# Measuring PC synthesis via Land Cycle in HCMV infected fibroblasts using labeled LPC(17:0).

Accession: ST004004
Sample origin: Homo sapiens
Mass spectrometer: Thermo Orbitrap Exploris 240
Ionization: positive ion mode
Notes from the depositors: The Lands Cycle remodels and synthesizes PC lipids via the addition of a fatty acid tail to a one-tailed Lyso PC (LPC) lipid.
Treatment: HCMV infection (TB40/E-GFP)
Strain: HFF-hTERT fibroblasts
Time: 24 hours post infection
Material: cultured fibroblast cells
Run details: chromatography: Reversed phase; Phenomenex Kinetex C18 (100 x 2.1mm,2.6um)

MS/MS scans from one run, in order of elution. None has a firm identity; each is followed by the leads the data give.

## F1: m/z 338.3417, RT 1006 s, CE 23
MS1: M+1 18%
338.342 ... 100% "C22H44NO+ (precursor)"
321.315 ... 10% "C22H41O+"
303.305 ... 5% "C22H39+"
228.966 ... 3%
256.264 ... 2% "C16H34NO+"
123.117 ... 2% "C9H15+"
97.101 ... 2% "C7H13+"
83.086 ... 1% "C6H11+"
128.107 ... 1% "C7H14NO+"
95.085 ... 1% "C7H11+"
237.068 ... 1%
57.070 ... 1% "C4H9+"
126.095 ... 1%
114.091 ... 1% "C6H12NO+"
189.784 ... 1%
276.282 ... 1%
Annotation: Tentatively the lipid FA 22:1 amide (C22H43NO, [M+H]+). Estimated probability 0.68.

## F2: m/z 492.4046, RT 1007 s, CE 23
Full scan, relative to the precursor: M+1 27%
135.081 ... 100% "C9H11O+"
209.117 ... 68% "C12H17O3+"
228.962 ... 46%
173.036 ... 29%
236.300 ... 27%
450.815 ... 27%
54.944 ... 26%
Annotation: Ion formula probably C30H54NO4+. A better scan would help confirm this. Estimated probability 0.82.

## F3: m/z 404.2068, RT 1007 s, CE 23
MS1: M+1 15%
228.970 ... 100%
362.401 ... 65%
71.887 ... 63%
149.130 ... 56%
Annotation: Ion formula probably C22H30NO6+. A better scan would help confirm this. Much of the strong signal is not assigned to this ion.

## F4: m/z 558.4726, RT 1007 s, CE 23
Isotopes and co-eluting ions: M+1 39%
133.086 ... 100%
397.331 ... 79% "C24H45O4+"
541.393 ... 70%
89.060 ... 63%
228.965 ... 63%
215.200 ... 46% "C13H27O2+"
286.809 ... 44%
329.099 ... 43%
110.036 ... 42% "C6H6O2+•"
157.855 ... 39%
238.860 ... 39%
Annotation: Ion C32H64NO6+, likely [M+NH4]+ of C32H60O6; structure open. Estimated probability 0.91.
Possible structures for C32H60O6 [M+NH4]+ (probability): 2,2-bis(octanoyloxymethyl)butyl decanoate, CCCCCCCCCC(=O)OCC(CC)(COC(=O)CCCCCCC)COC(=O)CCCCCCC, p=0.09 | something else, p=0.91

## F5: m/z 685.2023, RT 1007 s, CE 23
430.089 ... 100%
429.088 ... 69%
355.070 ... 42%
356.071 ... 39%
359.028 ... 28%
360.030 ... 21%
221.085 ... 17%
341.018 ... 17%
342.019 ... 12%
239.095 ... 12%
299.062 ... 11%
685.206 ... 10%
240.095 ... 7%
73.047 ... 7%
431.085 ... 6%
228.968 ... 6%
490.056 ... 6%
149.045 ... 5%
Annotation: Reads as siloxane background ion. Estimated probability 0.95. The spectrum may be mixed.

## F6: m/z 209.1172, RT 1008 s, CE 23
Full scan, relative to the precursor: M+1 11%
209.117 ... 100% "C12H17O3+ (precursor)"
135.080 ... 77% "C9H11O+"
Annotation: Ion C12H17O3+, likely [M+H]+ of C12H16O3; structure open. Estimated probability 0.78.

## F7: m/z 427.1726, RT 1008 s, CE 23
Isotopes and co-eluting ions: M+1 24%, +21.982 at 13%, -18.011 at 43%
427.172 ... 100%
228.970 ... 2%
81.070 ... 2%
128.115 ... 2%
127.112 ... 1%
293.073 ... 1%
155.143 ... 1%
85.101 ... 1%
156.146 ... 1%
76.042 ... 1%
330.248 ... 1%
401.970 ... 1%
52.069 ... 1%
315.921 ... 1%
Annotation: Ion formula probably C22H28NaO7+. This ion alone may not settle the call.

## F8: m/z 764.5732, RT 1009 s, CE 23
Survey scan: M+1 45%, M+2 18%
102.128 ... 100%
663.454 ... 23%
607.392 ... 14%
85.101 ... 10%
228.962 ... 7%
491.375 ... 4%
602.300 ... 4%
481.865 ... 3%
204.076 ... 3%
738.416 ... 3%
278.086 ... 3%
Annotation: No formula scored well. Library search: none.
